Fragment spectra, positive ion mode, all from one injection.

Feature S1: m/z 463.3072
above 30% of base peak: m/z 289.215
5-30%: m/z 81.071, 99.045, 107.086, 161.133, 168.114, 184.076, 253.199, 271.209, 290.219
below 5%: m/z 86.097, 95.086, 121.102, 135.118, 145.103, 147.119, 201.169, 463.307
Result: Ion C27H43O6+, likely [M+H]+ of C27H42O6; structure open. Retention 4.7 min.
Ranked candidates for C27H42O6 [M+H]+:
0.05 CC1C2C(CC3C4CCC5CC(O)C(O)CC5(C)C4CCC32C)OC12CCC(C(=O)O)CO2 (in silico)
0.05 CC1C2C(CC3C4CC(O)C5CC(O)CCC5(C)C4CCC32C)OC12CCC(C(=O)O)CO2 (in silico)
0.90 none of these
Peaks:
m/z 463.307 precursor
m/z 289.215 C19H29O2+
m/z 107.086 C8H11+
m/z 99.045 C5H7O2+
m/z 95.086 C7H11+
m/z 81.071 C6H9+

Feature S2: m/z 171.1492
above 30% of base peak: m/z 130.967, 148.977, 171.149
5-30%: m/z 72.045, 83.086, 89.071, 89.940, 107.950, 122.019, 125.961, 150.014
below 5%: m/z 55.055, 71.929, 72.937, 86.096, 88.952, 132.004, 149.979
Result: Ion formula probably C9H19N2O+. Much of the strong signal is not assigned to this ion. Retention 4.9 min.

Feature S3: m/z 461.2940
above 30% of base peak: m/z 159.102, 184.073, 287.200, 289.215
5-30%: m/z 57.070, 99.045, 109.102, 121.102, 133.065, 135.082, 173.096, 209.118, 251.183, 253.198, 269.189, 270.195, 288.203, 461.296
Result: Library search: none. No formula scored well. By mass alone: 159.102 C8H15O3+, 99.045 C5H7O2+, 57.070 C4H9+. Retention 4.7 min.

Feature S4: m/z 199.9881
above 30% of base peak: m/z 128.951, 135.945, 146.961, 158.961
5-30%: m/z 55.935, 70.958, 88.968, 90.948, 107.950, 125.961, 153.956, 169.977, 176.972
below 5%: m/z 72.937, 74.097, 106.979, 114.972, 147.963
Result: Likely inorganic or metal-containing ion. Retention 4.8 min.

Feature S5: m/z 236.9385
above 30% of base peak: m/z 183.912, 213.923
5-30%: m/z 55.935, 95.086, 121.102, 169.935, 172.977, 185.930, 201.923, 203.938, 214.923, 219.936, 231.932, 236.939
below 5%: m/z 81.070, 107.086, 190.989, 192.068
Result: Likely inorganic or metal-containing ion. Retention 4.7 min.

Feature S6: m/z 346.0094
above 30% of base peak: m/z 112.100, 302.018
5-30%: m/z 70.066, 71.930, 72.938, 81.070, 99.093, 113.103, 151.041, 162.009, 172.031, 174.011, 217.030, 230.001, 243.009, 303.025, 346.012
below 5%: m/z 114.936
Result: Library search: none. No formula scored well. By mass alone: 99.093 C5H11N2+, 81.070 C6H9+, 70.066 C4H8N+. Retention 4.7 min.

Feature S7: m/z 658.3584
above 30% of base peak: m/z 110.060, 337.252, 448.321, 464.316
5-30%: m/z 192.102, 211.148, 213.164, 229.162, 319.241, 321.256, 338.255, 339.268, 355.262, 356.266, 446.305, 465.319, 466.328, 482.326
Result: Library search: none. Tentative formulas, best first: C36H52NO10+, score 0.38. Mass differences fit C6H8O6 to 482.326. Retention 4.7 min.

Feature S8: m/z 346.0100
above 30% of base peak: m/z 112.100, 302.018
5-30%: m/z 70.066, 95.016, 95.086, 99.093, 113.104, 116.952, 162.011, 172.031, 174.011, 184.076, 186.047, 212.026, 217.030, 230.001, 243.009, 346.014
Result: Likely metal adduct ion. Retention 4.9 min.

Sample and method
Species: Homo sapiens
Acquired on: Q Exactive
Preparation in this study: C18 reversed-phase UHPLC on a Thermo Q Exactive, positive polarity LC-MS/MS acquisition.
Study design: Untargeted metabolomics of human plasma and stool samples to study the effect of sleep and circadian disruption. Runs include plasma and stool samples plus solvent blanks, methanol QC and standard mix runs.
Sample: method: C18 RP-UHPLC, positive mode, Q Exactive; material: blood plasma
Study: ONR HumanStudy
